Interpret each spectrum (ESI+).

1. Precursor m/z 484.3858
{85.1018(278)[C6H13+]  89.0610(559)  133.0846(974)  141.1649(343)  177.1099(751)  221.1422(339)  273.2400(703)  327.2006(973)[C14H31O8+]  423.3311(500)[C22H47O7+]  467.3573(4927)[C24H51O8+]  484.3834(10000)[precursor]}
Best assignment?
[M+NH4]+ of C24H50O8; a weak lead is CCCCCCCCCCOCCOCCOCCOCCOCCOCCOCCO or something close to it. Class: Organooxygen compounds. Retention 65 s.
Possible structures for C24H50O8 [M+NH4]+ (probability): CCCCCCCCCCOCCOCCOCCOCCOCCOCCOCCO: 57%; CC(C)CCCCCCCOCCOCCOCCOCCOCCOCCOCCO: 6%; other: 37%

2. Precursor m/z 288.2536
{57.0716(195)  70.0668(234)  71.0888(166)  83.0904(329)  88.0765(1282)[C4H10NO+]  106.0877(418)  109.1025(240)  212.2395(431)  227.2008(3164)[C14H27O2+]  230.2513(609)  239.2030(330)  253.2203(235)  270.2409(320)[C16H32NO2+]  271.1887(433)  271.2296(216)  271.2691(216)  288.2528(10000)[precursor]}
Annotation?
[M+H]+ of C16H33NO3; a weak lead is Lauryl diethanolamide, CCCCCCCCCCCC(=O)N(CCO)CCO or something close to it. Class: Fatty Acyls. Retention 71 s.
Possible structures for C16H33NO3 [M+H]+ (probability): Lauryl diethanolamide, CCCCCCCCCCCC(=O)N(CCO)CCO: 58%; other: 42%

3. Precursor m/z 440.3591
{89.0607(865)[C4H9O2+]  133.0846(1079)  177.1129(606)[C8H17O4+]  283.1747(1134)[C12H27O7+]  423.3303(8115)[C22H47O7+]  440.3576(10000)[precursor]}
What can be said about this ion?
[M+NH4]+ of C22H46O7; a weak lead is CCCCCCCCCCOCCOCCOCCOCCOCCOCCO or something close to it. Retention 62 s.
Possible structures for C22H46O7 [M+NH4]+ (probability): CCCCCCCCCCOCCOCCOCCOCCOCCOCCO: 54%; CCCCCC(CCC)COCCOCCOCCOCCOCCOCCO: 4%; CCCCCCCC(C)COCCOCCOCCOCCOCCOCCO: 4%; CC(C)CCCCCCCOCCOCCOCCOCCOCCOCCO: 3%; other: 35%

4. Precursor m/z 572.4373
{89.0603(286)[C4H9O2+]  117.0902(108)[C6H13O2+]  133.0868(703)[C6H13O3+]  141.1626(207)[C10H21+]  177.1084(133)  185.1871(170)  186.2228(136)[C12H28N+]  229.2146(529)[C14H29O2+]  230.2487(208)[C14H32NO+]  273.2403(289)[C16H33O3+]  387.2963(196)  415.2555(178)[C18H39O10+]  555.4109(2418)[C28H59O10+]  572.4352(10000)[precursor]}
Best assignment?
C28H62NO10+; most likely C28H58O10 as [M+NH4]+. No structure assigned. Class: Organooxygen compounds. Retention 63 s.
Possible structures for C28H58O10 [M+NH4]+ (probability): CCCCCCCCCCOCCOCCOCCOCCOCCOCCOCCOCCOCCO: 46%; CC(C)CCCCCCCOCCOCCOCCOCCOCCOCCOCCOCCOCCO: 3%; other: 51%

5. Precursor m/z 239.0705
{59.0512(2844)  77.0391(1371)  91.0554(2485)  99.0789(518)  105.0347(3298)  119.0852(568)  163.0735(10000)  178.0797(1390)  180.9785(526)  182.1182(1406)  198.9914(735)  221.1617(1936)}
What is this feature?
Ion formula C15H11O3+; adduct and structure open. This scan alone may not settle the call. Retention 63 s.

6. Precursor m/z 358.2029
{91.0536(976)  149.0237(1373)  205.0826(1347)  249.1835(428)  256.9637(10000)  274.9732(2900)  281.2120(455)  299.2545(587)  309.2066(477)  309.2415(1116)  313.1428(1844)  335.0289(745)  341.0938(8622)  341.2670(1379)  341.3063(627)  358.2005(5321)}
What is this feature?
Tentative composition C21H28NO4+. This spectrum alone may not be enough to confirm it. Some main peaks are unassigned, so the spectrum may be mixed. Retention 62 s.

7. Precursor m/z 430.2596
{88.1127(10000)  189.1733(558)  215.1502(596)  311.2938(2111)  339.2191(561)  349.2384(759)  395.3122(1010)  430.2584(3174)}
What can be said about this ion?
Candidate ion formulas, none certain: C25H36NO5+ (score 0.33, explains 59%). By mass alone: 88.1127 C5H14N+. Retention 62 s.

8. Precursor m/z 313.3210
{91.0547(3511)[C7H7+]  142.1590(1009)[C9H20N+]  149.0224(3879)  172.1685(1471)[C10H22NO+]  205.0851(833)  281.2082(203)  295.2612(156)  313.3204(10000)[precursor]}
Annotation?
C19H41N2O+; most likely C19H40N2O as [M+H]+. No structure assigned. Class: Carboxylic acids and derivatives. Retention 74 s.

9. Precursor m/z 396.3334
{85.1016(503)[C6H13+]  89.0602(631)[C4H9O2+]  133.0857(1084)[C6H13O3+]  177.1126(450)[C8H17O4+]  239.1481(1437)[C10H23O6+]  379.3041(10000)[C20H43O6+]  396.3293(5181)[precursor]}
Annotation?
[M+NH4]+ of C20H42O6; a weak lead is 2-[2-[2-[2-(2-decoxyethoxy)ethoxy]ethoxy]ethoxy]ethanol, CCCCCCCCCCOCCOCCOCCOCCOCCO or something close to it. Class: Organooxygen compounds. Retention 62 s.
Possible structures for C20H42O6 [M+NH4]+ (probability): 2-[2-[2-[2-(2-decoxyethoxy)ethoxy]ethoxy]ethoxy]ethanol, CCCCCCCCCCOCCOCCOCCOCCOCCO: 35%; CC(C)CCCCCCCOCCOCCOCCOCCOCCO: 11%; CCCCCCC(C)CCOCCOCCOCCOCCOCCO: 5%; CCCCC(C)CCCCOCCOCCOCCOCCOCCO: 5%; CCCCCCCC(C)COCCOCCOCCOCCOCCO: 5%; other: 39%

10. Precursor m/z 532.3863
{88.1114(232)  88.1203(214)  89.0606(295)  104.1079(219)  121.0671(304)  133.0853(803)  147.0811(195)[C10H11O+]  177.1109(598)  233.1877(645)  277.2170(1044)[C18H29O2+ (*CCOCCOc1ccc(C(C)(C)CC(C)(C)C)cc1)]  303.2266(210)  321.2459(289)  403.2310(1306)[C20H35O8+ (*c1ccc(OCCOCCOCCOCCOCCOCCOCCO)cc1)]  470.8033(175)  472.2023(233)  473.2048(1440)  513.7006(183)  515.3563(4102)[C28H51O8+]  532.3829(10000)[precursor]}
Best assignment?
Likely CC(C)(C)CC(C)(C)c1ccc(OCCOCCOCCOCCOCCOCCOCCO)cc1 (C28H50O8, [M+NH4]+). Class: Benzene and substituted derivatives. Retention 70 s.
Possible structures for C28H50O8 [M+NH4]+ (probability): CC(C)(C)CC(C)(C)c1ccc(OCCOCCOCCOCCOCCOCCOCCO)cc1: 72%; CCCCCC(C)(C)c1ccc(OCCOCCOCCOCCOCCOCCOCCO)cc1: 3%; other: 25%

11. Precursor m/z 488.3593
{88.1106(244)  89.0616(237)  121.0647(401)[C8H9O+]  133.0851(462)  165.0930(373)  233.1889(578)[C16H25O+ (*CCOc1ccc(C(C)(C)CC(C)(C)C)cc1)]  277.2227(354)  359.2059(2241)[C18H31O7+ (*c1ccc(OCCOCCOCCOCCOCCOCCO)cc1)]  387.1910(228)  428.2141(600)  471.2553(588)  471.3300(5640)[C26H47O7+]  488.3601(10000)[precursor]}
Best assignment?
Likely CC(C)(C)CC(C)(C)c1ccc(OCCOCCOCCOCCOCCOCCO)cc1 (C26H46O7, [M+NH4]+). Class: Benzene and substituted derivatives. Retention 71 s.
Possible structures for C26H46O7 [M+NH4]+ (probability): CC(C)(C)CC(C)(C)c1ccc(OCCOCCOCCOCCOCCOCCO)cc1: 76%; other: 24%

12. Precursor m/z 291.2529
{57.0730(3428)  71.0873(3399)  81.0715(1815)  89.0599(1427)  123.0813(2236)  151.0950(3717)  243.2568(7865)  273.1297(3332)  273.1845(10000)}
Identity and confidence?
By mass alone: 89.0599 C4H9O2+. Retention 67 s.

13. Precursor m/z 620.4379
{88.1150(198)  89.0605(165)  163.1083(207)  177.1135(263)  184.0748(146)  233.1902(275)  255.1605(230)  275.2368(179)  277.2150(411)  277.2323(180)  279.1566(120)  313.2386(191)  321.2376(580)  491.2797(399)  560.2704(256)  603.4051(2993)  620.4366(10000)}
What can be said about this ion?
Ion formula C32H62NO10+; adduct and structure open. This scan alone may not settle the call. Retention 70 s.

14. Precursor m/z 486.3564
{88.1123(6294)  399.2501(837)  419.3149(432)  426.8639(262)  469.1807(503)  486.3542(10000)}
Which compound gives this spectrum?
Candidate ion formulas, none certain: C30H48NO4+ (score 0.14, explains 64%). By mass alone: 88.1123 C5H14N+. Retention 70 s.

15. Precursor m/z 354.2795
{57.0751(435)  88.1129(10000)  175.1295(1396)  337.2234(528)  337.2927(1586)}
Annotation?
Candidate ion formulas, none certain: C24H36NO+ (score 0.60, explains 39%). If right, neutral C24H35NO, [M+H]+. By mass alone: 88.1129 C5H14N+. Retention 67 s.

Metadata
Sample: run type: pooled QC; method: QTOF positive mode
Study: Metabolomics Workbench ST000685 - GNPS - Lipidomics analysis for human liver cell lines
